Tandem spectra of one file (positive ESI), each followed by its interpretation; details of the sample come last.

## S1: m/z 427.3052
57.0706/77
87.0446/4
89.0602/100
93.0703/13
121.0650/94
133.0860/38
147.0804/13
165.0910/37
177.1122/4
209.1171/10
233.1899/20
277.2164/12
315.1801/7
[M+H]+ of C24H42O6; best candidate, uncertain: CC(C)(C)CC(C)(C)c1ccc(OCCOCCOCCOCCOCCO)cc1. Likely class: Benzene and substituted derivatives. Retention time: 603 s.
Chance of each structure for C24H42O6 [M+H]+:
- 69% CC(C)(C)CC(C)(C)c1ccc(OCCOCCOCCOCCOCCO)cc1
- 31% none of these
Peaks:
- 57.0706: C4H9+
- 87.0446: C4H7O2+
- 93.0703: C7H9+
- 121.0650: C8H9O+
- 147.0804: C10H11O+
- 165.0910: C10H13O2+
- 209.1171: C12H17O3+
- 233.1899: C16H25O+
- 277.2164: C18H29O2+

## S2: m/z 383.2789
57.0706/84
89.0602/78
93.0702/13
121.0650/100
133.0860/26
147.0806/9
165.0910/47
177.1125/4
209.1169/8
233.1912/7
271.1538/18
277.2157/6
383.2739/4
[M+H]+ of C22H38O5, probably Triton X-45(n=4), CC(C)(C)CC(C)(C)c1ccc(OCCOCCOCCOCCO)cc1. Likely class: Benzene and substituted derivatives. Retention time: 604 s.
Chance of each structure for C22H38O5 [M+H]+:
- 77% Triton X-45(n=4), CC(C)(C)CC(C)(C)c1ccc(OCCOCCOCCOCCO)cc1
- 23% none of these
Peaks:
- 57.0706: C4H9+ from *C(C)(C)C
- 93.0702: C7H9+
- 121.0650: C8H9O+
- 147.0806: C10H11O+
- 165.0910: C10H13O2+
- 233.1912: C16H25O+ from *CCOc1ccc(C(C)(C)CC(C)(C)C)cc1

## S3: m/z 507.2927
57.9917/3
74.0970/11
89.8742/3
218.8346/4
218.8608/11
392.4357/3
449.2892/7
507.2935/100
Ion formula probably C26H44NaO8+. This scan alone may not settle the call. Retention time: 604 s.

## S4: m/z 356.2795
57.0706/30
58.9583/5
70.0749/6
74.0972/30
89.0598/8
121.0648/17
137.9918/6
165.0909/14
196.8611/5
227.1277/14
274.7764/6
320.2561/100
Ion formula C20H38NO4+; adduct and structure open. Likely class: Benzene and substituted derivatives. Retention time: 605 s.
Peaks:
- 57.0706: C4H9+
- 121.0648: C8H9O+
- 165.0909: C10H13O2+
- 227.1277: C12H19O4+

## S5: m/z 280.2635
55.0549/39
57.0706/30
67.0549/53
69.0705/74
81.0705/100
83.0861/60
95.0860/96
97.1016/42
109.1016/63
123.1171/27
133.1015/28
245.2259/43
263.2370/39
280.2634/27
A weak lead: FA 18:2 amide, C18H33NO, [M+H]+. Retention time: 605 s.
Peaks:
- 55.0549: C4H7+
- 57.0706: C4H9+
- 67.0549: C5H7+
- 69.0705: C5H9+
- 81.0705: C6H9+
- 83.0861: C6H11+
- 95.0860: C7H11+
- 97.1016: C7H13+
- 109.1016: C8H13+
- 123.1171: C9H15+
- 133.1015: C10H13+
- 263.2370: C18H31O+
- 280.2634: C18H34NO+ (precursor)

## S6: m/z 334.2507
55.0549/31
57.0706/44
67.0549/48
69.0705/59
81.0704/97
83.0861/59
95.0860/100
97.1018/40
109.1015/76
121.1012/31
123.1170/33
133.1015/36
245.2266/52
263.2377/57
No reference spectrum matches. No confident formula. Low-mass fragments fit 133.1015 C10H13+, 123.1170 C9H15+, 121.1012 C9H13+, 109.1015 C8H13+, 97.1018 C7H13+, 95.0860 C7H11+, 83.0861 C6H11+, 81.0704 C6H9+, 69.0705 C5H9+, 67.0549 C5H7+. Retention time: 605 s.

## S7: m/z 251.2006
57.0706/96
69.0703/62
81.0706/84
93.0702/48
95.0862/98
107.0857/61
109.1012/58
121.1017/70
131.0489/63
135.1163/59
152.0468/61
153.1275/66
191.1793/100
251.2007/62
[M+H]+ of C16H26O2, probably Sclareolide, CC1(C)CCCC2(C)C1CCC1(C)OC(=O)CC12. Retention time: 606 s.
Chance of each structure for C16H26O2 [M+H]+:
- 73% Sclareolide, CC1(C)CCCC2(C)C1CCC1(C)OC(=O)CC12
- 27% none of these
Peaks:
- 57.0706: C4H9+
- 69.0703: C5H9+
- 81.0706: C6H9+
- 93.0702: C7H9+
- 95.0862: C7H11+
- 107.0857: C8H11+
- 109.1012: C8H13+
- 121.1017: C9H13+
- 135.1163: C10H15+
- 153.1275: C10H17O+
- 191.1793: C14H23+
- 251.2007: C16H27O2+ (precursor)

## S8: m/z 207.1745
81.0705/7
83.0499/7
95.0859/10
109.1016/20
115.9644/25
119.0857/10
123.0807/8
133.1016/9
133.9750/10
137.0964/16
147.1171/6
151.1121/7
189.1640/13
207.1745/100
Likely formula C14H22O ([M+H]+, ion C14H23O+). Retention time: 607 s.
Peaks:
- 81.0705: C6H9+
- 83.0499: C5H7O+
- 95.0859: C7H11+
- 109.1016: C8H13+
- 119.0857: C9H11+
- 123.0807: C8H11O+
- 133.1016: C10H13+
- 137.0964: C9H13O+
- 147.1171: C11H15+
- 151.1121: C10H15O+
- 189.1640: C14H21+
- 207.1745: C14H23O+ (precursor)

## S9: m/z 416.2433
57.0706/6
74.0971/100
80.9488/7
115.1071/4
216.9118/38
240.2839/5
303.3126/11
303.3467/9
Ion formula probably C24H34NO5+. This scan alone may not settle the call. Retention time: 607 s.
Peaks:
- 57.0706: C4H9+
- 74.0971: C4H12N+

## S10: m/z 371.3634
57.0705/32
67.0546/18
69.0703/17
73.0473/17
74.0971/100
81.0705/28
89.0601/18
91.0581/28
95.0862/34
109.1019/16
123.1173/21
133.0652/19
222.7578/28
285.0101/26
Ion formula probably C22H47N2O2+. This scan alone may not settle the call. Retention time: 609 s.
Peaks:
- 57.0705: C4H9+
- 67.0546: C5H7+
- 69.0703: C5H9+
- 74.0971: C4H12N+
- 81.0705: C6H9+
- 95.0862: C7H11+
- 109.1019: C8H13+
- 123.1173: C9H15+

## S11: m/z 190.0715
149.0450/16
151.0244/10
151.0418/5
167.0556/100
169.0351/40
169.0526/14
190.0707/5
Likely siloxane background ion. Retention time: 611 s.

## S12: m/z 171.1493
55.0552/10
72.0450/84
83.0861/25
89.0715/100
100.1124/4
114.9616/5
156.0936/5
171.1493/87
Likely formula C9H18N2O ([M+H]+, ion C9H19N2O+). Retention time: 611 s.
Chance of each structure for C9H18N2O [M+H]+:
- 14% 3-Cyclohexyl-1,1-dimethylurea, CN(C)C(=O)NC1CCCCC1
- 86% none of these
Peaks:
- 55.0552: C4H7+
- 72.0450: C3H6NO+
- 83.0861: C6H11+
- 89.0715: C3H9N2O+
- 100.1124: C6H14N+
- 171.1493: C9H19N2O+ (precursor)

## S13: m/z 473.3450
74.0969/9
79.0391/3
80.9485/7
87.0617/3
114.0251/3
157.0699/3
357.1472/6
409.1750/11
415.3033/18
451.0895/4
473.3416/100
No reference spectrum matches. No confident formula. Low-mass fragments fit 79.0391 C2H7O3+, 74.0969 C4H12N+. Retention time: 614 s.

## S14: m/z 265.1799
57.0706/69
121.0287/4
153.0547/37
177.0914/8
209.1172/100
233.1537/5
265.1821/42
[M+H]+ of C16H24O3; best candidate, uncertain: Methyl 3,5-di-tert-butyl-4-hydroxybenzoate, COC(=O)c1cc(C(C)(C)C)c(O)c(C(C)(C)C)c1. Likely class: Benzene and substituted derivatives. Retention time: 615 s.
Chance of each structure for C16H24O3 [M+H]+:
- 52% Methyl 3,5-di-tert-butyl-4-hydroxybenzoate, COC(=O)c1cc(C(C)(C)C)c(O)c(C(C)(C)C)c1
- 48% none of these
Peaks:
- 57.0706: C4H9+
- 121.0287: C7H5O2+
- 153.0547: C8H9O3+
- 177.0914: C11H13O2+
- 209.1172: C12H17O3+
- 233.1537: C15H21O2+
- 265.1821: C16H25O3+ (precursor)

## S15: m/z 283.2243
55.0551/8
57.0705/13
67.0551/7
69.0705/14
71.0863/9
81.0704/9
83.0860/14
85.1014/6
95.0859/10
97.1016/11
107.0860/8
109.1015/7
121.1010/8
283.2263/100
[M+Na]+ of C15H32O3; a weak lead is 2-(2-undecoxyethoxy)ethanol, CCCCCCCCCCCOCCOCCO or something close to it. Likely class: Organooxygen compounds. This ion alone may not settle the call. Retention time: 616 s.
Peaks:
- 55.0551: C4H7+
- 57.0705: C4H9+
- 67.0551: C5H7+
- 69.0705: C5H9+
- 71.0863: C5H11+
- 81.0704: C6H9+
- 83.0860: C6H11+
- 85.1014: C6H13+
- 95.0859: C7H11+
- 97.1016: C7H13+
- 107.0860: C8H11+
- 109.1015: C8H13+
- 121.1010: C9H13+
- 283.2263: C15H32NaO3+ (precursor)

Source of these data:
Source given for the study: environmental samples
MS platform: Q Exactive HF
Preparation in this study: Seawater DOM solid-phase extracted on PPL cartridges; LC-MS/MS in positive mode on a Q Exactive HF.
Sample: method: LC-MS/MS positive mode, Q Exactive HF; setting: incubation experiment E1; extract: PPL solid-phase extraction; material: seawater dissolved organic matter
Dataset: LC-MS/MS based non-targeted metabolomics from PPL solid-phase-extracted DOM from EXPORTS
Tags: DOM, LC-MS/MS
MassIVE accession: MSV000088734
